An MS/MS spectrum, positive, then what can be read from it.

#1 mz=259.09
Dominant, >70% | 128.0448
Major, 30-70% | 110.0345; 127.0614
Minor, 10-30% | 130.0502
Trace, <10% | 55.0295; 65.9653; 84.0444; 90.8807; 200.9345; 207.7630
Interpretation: Small ions: 130.0502 C5H8NO3+, 110.0345 C4H4N3O+, 84.0444 C4H6NO+, 55.0295 C2H3N2+. RT 9.6 min.

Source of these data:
Source: Homo sapiens
Instrument: Q Exactive
Study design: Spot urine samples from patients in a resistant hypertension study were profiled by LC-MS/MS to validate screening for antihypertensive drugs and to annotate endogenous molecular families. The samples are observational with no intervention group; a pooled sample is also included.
Material: urine
Smoking: NonSmoker
Method: pHILIC, Q Exactive, positive mode MS/MS
Extract: chloroform/methanol/water (1:3:1)
Clinical group: resistant hypertension patients
Project: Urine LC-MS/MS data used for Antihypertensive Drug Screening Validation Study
